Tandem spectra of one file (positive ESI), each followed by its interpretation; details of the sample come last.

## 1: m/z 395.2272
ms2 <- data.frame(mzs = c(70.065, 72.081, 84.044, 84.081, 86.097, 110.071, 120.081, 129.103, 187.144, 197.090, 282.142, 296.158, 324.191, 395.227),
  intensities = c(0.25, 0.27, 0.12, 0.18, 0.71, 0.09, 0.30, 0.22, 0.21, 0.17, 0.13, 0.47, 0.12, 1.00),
  label = c("C4H8N+", "C4H10N+", "C4H6NO+", "C5H10N+", "C5H12N+", "C5H8N3+", "C8H10N+", NA, "C9H19N2O2+", "C7H14N2NaO3+", "C11H21N3NaO4+", "C12H23N3NaO4+ (loss of C5H9NO)", NA, "C17H32N4NaO5+ (precursor)"))
Which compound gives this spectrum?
Best ion formula, uncertain: C17H32N4NaO5+. Another ion of the same compound would help confirm this. Retention 126 s.

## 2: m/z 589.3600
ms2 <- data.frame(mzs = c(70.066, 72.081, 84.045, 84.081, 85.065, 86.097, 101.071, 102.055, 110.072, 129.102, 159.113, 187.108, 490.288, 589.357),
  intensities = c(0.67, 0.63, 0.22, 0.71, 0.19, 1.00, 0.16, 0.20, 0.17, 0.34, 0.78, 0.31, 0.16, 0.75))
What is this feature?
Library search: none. Ranked ion formulas (unconfirmed): C31H49N4O7+, score 0.45. Fragments with one fitting formula: 159.113 C7H15N2O2+, 110.072 C5H8N3+, 102.055 C4H8NO2+, 101.071 C4H9N2O+, 86.097 C5H12N+, 85.065 C5H9O+, 84.081 C5H10N+, 84.045 C4H6NO+, 72.081 C4H10N+, 70.066 C4H8N+. Possible markers: 110.072 (histidine immonium), 86.097 (leucine or isoleucine immonium), 84.081 (lysine or pipecolate immonium). Retention 126 s.

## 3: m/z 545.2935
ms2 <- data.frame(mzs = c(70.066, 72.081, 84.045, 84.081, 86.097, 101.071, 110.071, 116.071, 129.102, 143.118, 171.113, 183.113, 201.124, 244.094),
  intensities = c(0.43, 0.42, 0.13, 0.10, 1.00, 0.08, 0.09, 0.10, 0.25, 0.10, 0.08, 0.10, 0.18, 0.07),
  label = c("C4H8N+", "C4H10N+", "C4H6NO+", "C5H10N+", "C5H12N+", "C4H9N2O+", "C5H8N3+", "C5H10NO2+", NA, "C7H15N2O+", "C8H15N2O2+", "C9H15N2O2+", "C9H17N2O3+", "C9H14N3O5+"))
Annotation?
Best ion formula, uncertain: C23H41N6O9+. This scan alone may not settle the call. Retention 126 s.

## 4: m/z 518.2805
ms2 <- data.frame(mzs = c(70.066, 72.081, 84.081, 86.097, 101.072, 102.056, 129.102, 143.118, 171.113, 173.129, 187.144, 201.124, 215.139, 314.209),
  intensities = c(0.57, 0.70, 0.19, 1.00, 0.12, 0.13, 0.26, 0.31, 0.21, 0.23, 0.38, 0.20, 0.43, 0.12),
  label = c("C4H8N+", "C4H10N+", "C5H10N+", "C5H12N+", "C4H9N2O+", "C4H8NO2+", NA, "C7H15N2O+", "C8H15N2O2+", "C8H17N2O2+", "C9H19N2O2+", "C9H17N2O3+", "C10H19N2O3+", NA))
Best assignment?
Best ion formula, uncertain: C22H40N5O9+. The call may need more than this one scan. Retention 127 s.

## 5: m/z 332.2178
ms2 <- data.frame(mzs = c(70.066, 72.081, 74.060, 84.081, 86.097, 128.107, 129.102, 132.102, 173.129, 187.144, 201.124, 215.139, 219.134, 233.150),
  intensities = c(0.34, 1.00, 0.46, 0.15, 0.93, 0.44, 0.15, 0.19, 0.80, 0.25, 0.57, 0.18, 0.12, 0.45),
  label = c("C4H8N+", "C4H10N+", "C3H8NO+", "C5H10N+", "C5H12N+", "C7H14NO+", NA, "C6H14NO2+", "C8H17N2O2+", "C9H19N2O2+", "C9H17N2O3+", "C10H19N2O3+", "C9H19N2O4+", "C10H21N2O4+ (loss of C5H9NO)"))
What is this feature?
C15H30N3O5+; most likely C15H29N3O5 as [M+H]+. No structure assigned. Likely class: Polypeptides. Retention 128 s.
Candidates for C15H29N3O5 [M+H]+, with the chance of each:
Leu-Thr-Val, CC(C)CC(N)C(=O)NC(C(=O)NC(C(=O)O)C(C)C)C(C)O 7%
Val-Thr-Leu, CC(C)CC(NC(=O)C(NC(=O)C(N)C(C)C)C(C)O)C(=O)O 7%
something else 86%

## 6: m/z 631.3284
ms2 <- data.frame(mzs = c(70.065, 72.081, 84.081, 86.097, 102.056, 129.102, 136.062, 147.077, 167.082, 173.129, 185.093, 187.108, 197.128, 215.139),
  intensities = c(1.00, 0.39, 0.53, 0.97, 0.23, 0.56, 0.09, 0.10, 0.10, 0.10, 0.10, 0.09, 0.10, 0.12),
  label = c("C4H8N+", "C4H10N+", "C5H10N+", "C5H12N+", "C4H8NO2+", NA, "C5H6N5+", "C5H11N2O3+", "C8H11N2O2+", "C8H17N2O2+", "C8H13N2O3+", "C8H15N2O3+", "C10H17N2O2+", "C10H19N2O3+"))
Which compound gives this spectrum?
C27H47N6O11+; most likely C27H46N6O11 as [M+H]+. No structure assigned. This scan alone may not settle the call. Retention 128 s.

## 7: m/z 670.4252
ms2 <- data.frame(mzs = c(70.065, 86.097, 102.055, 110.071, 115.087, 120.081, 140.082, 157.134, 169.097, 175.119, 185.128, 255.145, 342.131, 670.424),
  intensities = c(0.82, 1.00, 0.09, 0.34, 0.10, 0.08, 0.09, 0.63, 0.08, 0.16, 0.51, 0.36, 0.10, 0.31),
  label = c("C4H8N+", "C5H12N+", "C4H8NO2+", "C5H8N3+", "C5H11N2O+", "C8H10N+", "C6H10N3O+", "C8H17N2O+", "C8H13N2O2+", "C6H15N4O2+", "C9H17N2O2+", NA, NA, "C30H56N9O8+ (precursor)"))
What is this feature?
C30H56N9O8+; most likely C30H55N9O8 as [M+H]+. No structure assigned. Retention 129 s.

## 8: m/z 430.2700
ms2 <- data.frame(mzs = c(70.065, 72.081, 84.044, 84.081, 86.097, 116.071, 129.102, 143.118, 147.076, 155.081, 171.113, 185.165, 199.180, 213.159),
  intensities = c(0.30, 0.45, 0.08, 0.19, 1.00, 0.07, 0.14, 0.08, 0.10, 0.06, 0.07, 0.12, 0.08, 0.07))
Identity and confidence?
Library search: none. Ranked ion formulas (unconfirmed): C24H36N3O4+, score 0.65. Top candidate: [M+H]+ of C24H35N3O4. If C24H36N3O4+: fragments: 199.180 C11H23N2O+, 185.165 C10H21N2O+, 171.113 C8H15N2O2+, 155.081 C7H11N2O2+, 147.076 C5H11N2O3+, 143.118 C7H15N2O+, 116.071 C5H10NO2+, 86.097 C5H12N+, 84.081 C5H10N+, 84.044 C4H6NO+, 72.081 C4H10N+, 70.065 C4H8N+. Retention 129 s.

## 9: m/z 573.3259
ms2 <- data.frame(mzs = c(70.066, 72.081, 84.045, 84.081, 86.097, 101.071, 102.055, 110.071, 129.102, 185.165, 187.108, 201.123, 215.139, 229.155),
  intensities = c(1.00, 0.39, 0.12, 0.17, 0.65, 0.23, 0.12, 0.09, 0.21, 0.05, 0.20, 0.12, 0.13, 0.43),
  label = c("C4H8N+", "C4H10N+", "C4H6NO+", "C5H10N+", "C5H12N+", "C4H9N2O+", "C4H8NO2+", "C5H8N3+", NA, "C10H21N2O+", "C8H15N2O3+", "C9H17N2O3+", "C10H19N2O3+", "C11H21N2O3+"))
Identity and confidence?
Best ion formula, uncertain: C25H45N6O9+. This scan alone may not settle the call. Retention 129 s.

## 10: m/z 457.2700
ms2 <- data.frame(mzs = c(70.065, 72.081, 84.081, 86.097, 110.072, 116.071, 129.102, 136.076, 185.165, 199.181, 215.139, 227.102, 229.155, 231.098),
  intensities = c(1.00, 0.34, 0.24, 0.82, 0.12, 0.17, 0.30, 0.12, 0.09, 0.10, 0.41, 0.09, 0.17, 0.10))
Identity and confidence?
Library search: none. Ranked ion formulas (unconfirmed): C26H37N2O5+, score 0.73. If C26H37N2O5+: fragment formulas: 231.098 C9H15N2O5+, 229.155 C11H21N2O3+, 227.102 C10H15N2O4+, 215.139 C10H19N2O3+, 199.181 C11H23N2O+, 185.165 C10H21N2O+, 136.076 C8H10NO+, 116.071 C5H10NO2+, 86.097 C5H12N+, 84.081 C5H10N+, 72.081 C4H10N+, 70.065 C4H8N+. Retention 130 s.

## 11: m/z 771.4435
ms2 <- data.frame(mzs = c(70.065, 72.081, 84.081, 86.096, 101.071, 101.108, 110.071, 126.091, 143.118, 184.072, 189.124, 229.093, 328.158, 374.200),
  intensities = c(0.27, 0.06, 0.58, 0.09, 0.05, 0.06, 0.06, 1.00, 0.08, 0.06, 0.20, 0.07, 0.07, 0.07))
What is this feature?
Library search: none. No formula scored well. Fragments with one fitting formula: 143.118 C7H15N2O+, 126.091 C7H12NO+, 110.071 C5H8N3+, 101.071 C4H9N2O+, 86.096 C5H12N+, 84.081 C5H10N+, 72.081 C4H10N+, 70.065 C4H8N+. Possible markers: 84.081 (lysine or pipecolate immonium), 70.065 (proline immonium). Retention 130 s.

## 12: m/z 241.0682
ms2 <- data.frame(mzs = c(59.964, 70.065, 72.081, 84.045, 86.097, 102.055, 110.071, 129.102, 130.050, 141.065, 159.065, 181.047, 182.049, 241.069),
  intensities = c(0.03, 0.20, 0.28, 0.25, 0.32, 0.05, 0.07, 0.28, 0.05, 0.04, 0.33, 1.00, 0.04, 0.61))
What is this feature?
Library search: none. No formula scored well. Losses from the precursor: C2H4O2 to 181.047. Fragments with one fitting formula: 110.071 C5H8N3+, 84.045 C4H6NO+, 70.065 C4H8N+. Possible markers: 84.045 (glutamate or glutamine fragment), 70.065 (proline immonium). Retention 130 s.

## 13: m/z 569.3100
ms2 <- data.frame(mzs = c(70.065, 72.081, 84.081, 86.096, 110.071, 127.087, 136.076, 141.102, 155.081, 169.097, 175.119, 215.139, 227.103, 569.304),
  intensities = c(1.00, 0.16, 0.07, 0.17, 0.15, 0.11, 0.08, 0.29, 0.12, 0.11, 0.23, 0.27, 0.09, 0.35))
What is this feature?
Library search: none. No formula scored well. Fragments with one fitting formula: 169.097 C8H13N2O2+, 155.081 C7H11N2O2+, 141.102 C7H13N2O+, 136.076 C8H10NO+, 127.087 C6H11N2O+, 110.071 C5H8N3+, 86.096 C5H12N+, 84.081 C5H10N+, 72.081 C4H10N+, 70.065 C4H8N+. Possible markers: 86.096 (leucine or isoleucine immonium), 70.065 (proline immonium). Retention 130 s.

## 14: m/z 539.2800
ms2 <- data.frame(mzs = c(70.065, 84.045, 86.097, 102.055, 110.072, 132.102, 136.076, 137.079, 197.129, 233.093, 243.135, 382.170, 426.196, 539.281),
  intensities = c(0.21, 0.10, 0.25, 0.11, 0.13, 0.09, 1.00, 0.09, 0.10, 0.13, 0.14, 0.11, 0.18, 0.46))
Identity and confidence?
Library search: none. No formula scored well. Fragments with one fitting formula: 136.076 C8H10NO+, 132.102 C6H14NO2+, 110.072 C5H8N3+, 102.055 C4H8NO2+, 86.097 C5H12N+, 84.045 C4H6NO+, 70.065 C4H8N+. Possible markers: 136.076 (tyrosine immonium), 86.097 (leucine or isoleucine immonium), 70.065 (proline immonium). Retention 130 s.

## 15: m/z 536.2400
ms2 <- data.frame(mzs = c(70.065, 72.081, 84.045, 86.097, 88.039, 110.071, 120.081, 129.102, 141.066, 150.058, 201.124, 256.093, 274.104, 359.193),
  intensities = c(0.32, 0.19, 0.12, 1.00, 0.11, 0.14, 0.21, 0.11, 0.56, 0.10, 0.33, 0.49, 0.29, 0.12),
  label = c("C4H8N+", "C4H10N+", "C4H6NO+", "C5H12N+", "C3H6NO2+", "C5H8N3+", "C8H10N+", NA, "C6H9N2O2+", "C5H12NO2S+", "C9H17N2O3+", "C10H14N3O5+", "C10H16N3O6+", "C15H27N4O6+"))
Best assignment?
C21H38N5O9S+; most likely C21H37N5O9S as [M+H]+. No structure assigned. Retention 131 s.
Candidates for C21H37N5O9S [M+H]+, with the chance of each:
CCC(C)C(NC(=O)C(CC(=O)O)NC(=O)C(NC(=O)CN)C(C)O)C(=O)NC(CCSC)C(=O)O (in silico) 16%
something else 84%

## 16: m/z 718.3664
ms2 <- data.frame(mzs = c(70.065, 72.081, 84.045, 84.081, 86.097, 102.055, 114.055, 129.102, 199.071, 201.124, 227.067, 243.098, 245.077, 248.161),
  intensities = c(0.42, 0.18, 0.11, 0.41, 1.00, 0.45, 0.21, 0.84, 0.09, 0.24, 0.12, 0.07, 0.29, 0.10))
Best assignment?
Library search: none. Ranked ion formulas (unconfirmed): C38H53N3NaO9+, score 0.32. Fragments with one fitting formula: 114.055 C5H8NO2+, 102.055 C4H8NO2+, 86.097 C5H12N+, 84.081 C5H10N+, 84.045 C4H6NO+, 72.081 C4H10N+, 70.065 C4H8N+. Possible markers: 86.097 (leucine or isoleucine immonium), 84.081 (lysine or pipecolate immonium), 70.065 (proline immonium). Retention 131 s.

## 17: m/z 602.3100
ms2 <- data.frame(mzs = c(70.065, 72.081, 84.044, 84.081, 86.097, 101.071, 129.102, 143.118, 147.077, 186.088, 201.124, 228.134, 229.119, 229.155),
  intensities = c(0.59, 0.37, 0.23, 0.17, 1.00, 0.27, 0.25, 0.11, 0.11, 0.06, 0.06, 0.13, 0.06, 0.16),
  label = c("C4H8N+", "C4H10N+", "C4H6NO+", "C5H10N+", "C5H12N+", "C4H9N2O+", NA, "C7H15N2O+", "C5H11N2O3+", "C7H12N3O3+", "C9H17N2O3+", "C10H18N3O3+", "C10H17N2O4+", "C11H21N2O3+"))
Identity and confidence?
Best ion formula, uncertain: C28H48N3O9S+. The call may need more than this one scan. Retention 132 s.

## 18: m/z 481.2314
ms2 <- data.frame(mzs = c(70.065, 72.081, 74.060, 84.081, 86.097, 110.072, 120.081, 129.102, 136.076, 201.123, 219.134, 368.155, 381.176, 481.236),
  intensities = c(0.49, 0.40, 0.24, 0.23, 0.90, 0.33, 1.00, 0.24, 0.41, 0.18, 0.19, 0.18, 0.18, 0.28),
  label = c("C4H8N+", "C4H10N+", "C3H8NO+", "C5H10N+", "C5H12N+", "C5H8N3+", "C8H10N+", NA, "C8H10NO+", "C9H17N2O3+", "C9H19N2O4+", NA, NA, NA))
Annotation?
Best ion formula, uncertain: C22H33N4O8+. This scan alone may not settle the call. Retention 132 s.

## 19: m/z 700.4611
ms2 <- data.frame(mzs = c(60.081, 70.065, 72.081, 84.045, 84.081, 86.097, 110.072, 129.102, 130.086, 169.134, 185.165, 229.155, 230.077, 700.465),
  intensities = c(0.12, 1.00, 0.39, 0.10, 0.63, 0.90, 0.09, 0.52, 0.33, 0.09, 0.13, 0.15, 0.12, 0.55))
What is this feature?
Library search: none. No formula scored well. Fragments with one fitting formula: 169.134 C9H17N2O+, 130.086 C6H12NO2+, 110.072 C5H8N3+, 86.097 C5H12N+, 84.081 C5H10N+, 84.045 C4H6NO+, 72.081 C4H10N+, 70.065 C4H8N+, 60.081 C3H10N+. Possible markers: 86.097 (leucine or isoleucine immonium), 84.081 (lysine or pipecolate immonium), 70.065 (proline immonium). Retention 132 s.

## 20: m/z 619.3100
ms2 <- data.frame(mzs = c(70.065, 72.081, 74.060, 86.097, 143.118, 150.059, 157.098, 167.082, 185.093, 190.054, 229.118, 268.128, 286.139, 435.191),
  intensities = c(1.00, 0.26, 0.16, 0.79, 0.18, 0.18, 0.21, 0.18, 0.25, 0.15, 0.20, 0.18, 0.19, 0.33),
  label = c("C4H8N+", "C4H10N+", "C3H8NO+", "C5H12N+", "C7H15N2O+", NA, "C7H13N2O2+", "C8H11N2O2+", "C8H13N2O3+", NA, "C10H17N2O4+", "C10H16N6O3+•", "C12H20N3O5+", NA))
Which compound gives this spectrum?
Best ion formula, uncertain: C29H43N6O9+. The call may need more than this one scan. Retention 133 s.

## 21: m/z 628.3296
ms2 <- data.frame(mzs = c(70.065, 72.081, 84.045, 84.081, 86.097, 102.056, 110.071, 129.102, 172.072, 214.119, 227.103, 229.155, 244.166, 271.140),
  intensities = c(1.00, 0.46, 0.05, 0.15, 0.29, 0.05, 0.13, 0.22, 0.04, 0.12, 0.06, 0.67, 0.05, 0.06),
  label = c("C4H8N+", "C4H10N+", "C4H6NO+", "C5H10N+", "C5H12N+", "C4H8NO2+", "C5H8N3+", NA, "C6H10N3O3+", "C9H16N3O3+", "C10H15N2O4+", "C11H21N2O3+", "C11H22N3O3+", NA))
Annotation?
C27H46N7O10+; most likely C27H45N7O10 as [M+H]+. No structure assigned. Retention 133 s.

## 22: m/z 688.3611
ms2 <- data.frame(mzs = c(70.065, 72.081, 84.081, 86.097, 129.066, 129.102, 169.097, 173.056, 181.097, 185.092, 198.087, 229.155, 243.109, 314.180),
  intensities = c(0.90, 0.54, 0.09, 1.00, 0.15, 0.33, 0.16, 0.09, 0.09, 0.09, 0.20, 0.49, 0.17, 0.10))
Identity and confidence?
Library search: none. Ranked ion formulas (unconfirmed): C27H54N5O15+, score 0.13. Fragments with one fitting formula: 173.056 C6H9N2O4+, 169.097 C8H13N2O2+, 129.066 C5H9N2O2+, 86.097 C5H12N+, 84.081 C5H10N+, 72.081 C4H10N+, 70.065 C4H8N+. Possible markers: 86.097 (leucine or isoleucine immonium), 70.065 (proline immonium). Retention 134 s.

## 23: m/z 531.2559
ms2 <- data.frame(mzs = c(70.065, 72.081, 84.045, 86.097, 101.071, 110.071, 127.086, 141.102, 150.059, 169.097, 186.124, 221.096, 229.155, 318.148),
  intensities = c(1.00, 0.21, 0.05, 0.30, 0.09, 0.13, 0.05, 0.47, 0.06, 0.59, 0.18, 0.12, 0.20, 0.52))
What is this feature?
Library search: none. Ranked ion formulas (unconfirmed): C25H35N6O7+, score 0.15. Fragments with one fitting formula: 169.097 C8H13N2O2+, 141.102 C7H13N2O+, 110.071 C5H8N3+, 101.071 C4H9N2O+, 86.097 C5H12N+, 84.045 C4H6NO+, 72.081 C4H10N+, 70.065 C4H8N+. Possible markers: 86.097 (leucine or isoleucine immonium), 70.065 (proline immonium). Retention 134 s.

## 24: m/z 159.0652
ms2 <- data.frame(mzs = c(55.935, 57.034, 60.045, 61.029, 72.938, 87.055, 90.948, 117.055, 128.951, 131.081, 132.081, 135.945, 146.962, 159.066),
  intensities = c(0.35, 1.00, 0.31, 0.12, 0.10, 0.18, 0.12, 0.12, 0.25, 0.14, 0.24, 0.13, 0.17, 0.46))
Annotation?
Best ion formula, uncertain: C7H11O4+. Retention 134 s.

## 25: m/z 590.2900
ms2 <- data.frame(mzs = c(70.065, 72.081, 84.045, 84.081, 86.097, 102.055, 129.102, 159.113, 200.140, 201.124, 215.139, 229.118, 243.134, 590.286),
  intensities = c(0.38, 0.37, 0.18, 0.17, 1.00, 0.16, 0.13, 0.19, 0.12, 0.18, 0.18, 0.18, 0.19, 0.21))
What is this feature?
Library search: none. No formula scored well. Fragments with one fitting formula: 159.113 C7H15N2O2+, 102.055 C4H8NO2+, 86.097 C5H12N+, 84.081 C5H10N+, 84.045 C4H6NO+, 72.081 C4H10N+, 70.065 C4H8N+. Possible markers: 86.097 (leucine or isoleucine immonium), 84.081 (lysine or pipecolate immonium), 84.045 (glutamate or glutamine fragment). Retention 135 s.

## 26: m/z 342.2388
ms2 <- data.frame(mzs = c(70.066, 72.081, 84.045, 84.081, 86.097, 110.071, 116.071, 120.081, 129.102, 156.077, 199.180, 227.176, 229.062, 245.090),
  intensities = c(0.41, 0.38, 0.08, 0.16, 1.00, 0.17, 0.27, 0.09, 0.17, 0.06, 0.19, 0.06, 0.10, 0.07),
  label = c("C4H8N+", "C4H10N+", "C4H6NO+", "C5H10N+", "C5H12N+", "C5H8N3+", "C5H10NO2+", "C8H10N+", NA, "C6H10N3O2+", "C11H23N2O+", "C12H23N2O2+", NA, NA))
Identity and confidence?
Tentatively Leu-Ile-Pro, CCC(C)C(NC(=O)C(N)CC(C)C)C(=O)N1CCCC1C(=O)O or a related isomer (C17H31N3O4, [M+H]+). Retention 136 s.

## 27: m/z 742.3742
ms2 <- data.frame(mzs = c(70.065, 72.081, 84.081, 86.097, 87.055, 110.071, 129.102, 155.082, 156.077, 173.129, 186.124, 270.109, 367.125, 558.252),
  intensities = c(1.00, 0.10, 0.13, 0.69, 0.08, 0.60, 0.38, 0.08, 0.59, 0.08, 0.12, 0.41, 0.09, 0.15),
  label = c("C4H8N+", "C4H10N+", "C5H10N+", "C5H12N+", "C3H7N2O+", "C5H8N3+", NA, "C7H11N2O2+", "C6H10N3O2+", "C8H17N2O2+", "C8H16N3O2+", "C11H16N3O5+", NA, "C22H36N7O10+"))
Which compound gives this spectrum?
C31H52N9O12+; most likely C31H51N9O12 as [M+H]+. No structure assigned. This scan alone may not settle the call. Retention 136 s.

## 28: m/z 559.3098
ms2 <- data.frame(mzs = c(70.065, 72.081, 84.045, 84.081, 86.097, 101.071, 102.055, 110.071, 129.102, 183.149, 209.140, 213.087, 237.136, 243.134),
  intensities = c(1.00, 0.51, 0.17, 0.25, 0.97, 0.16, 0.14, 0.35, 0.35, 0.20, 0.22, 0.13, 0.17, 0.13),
  label = c("C4H8N+", "C4H10N+", "C4H6NO+", "C5H10N+", "C5H12N+", "C4H9N2O+", "C4H8NO2+", "C5H8N3+", NA, "C10H19N2O+", "C10H17N4O+", "C9H13N2O4+", "C11H17N4O2+", "C11H19N2O4+"))
Identity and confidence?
C24H43N6O9+; most likely C24H42N6O9 as [M+H]+. No structure assigned. This scan alone may not settle the call. Retention 136 s.

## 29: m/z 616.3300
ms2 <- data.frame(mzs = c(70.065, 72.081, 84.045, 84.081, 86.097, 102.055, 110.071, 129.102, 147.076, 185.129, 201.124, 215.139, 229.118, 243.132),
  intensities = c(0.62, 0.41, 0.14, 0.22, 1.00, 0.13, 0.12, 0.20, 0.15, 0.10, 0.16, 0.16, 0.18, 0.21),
  label = c("C4H8N+", "C4H10N+", "C4H6NO+", "C5H10N+", "C5H12N+", "C4H8NO2+", "C5H8N3+", NA, "C5H11N2O3+", "C9H17N2O2+", "C9H17N2O3+", "C10H19N2O3+", "C10H17N2O4+", "C9H17N5O3+•"))
Identity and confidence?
C26H46N7O10+; most likely C26H45N7O10 as [M+H]+. No structure assigned. This scan alone may not settle the call. Retention 137 s.

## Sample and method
Source: Mus musculus
MS platform: Q Exactive
Preparation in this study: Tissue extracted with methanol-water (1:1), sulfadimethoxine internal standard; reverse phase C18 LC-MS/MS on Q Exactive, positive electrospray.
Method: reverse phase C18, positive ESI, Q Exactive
Material: jejunum
Extract: methanol-water (1:1)
Data set: ABX 3D Mouse Plates 1-16
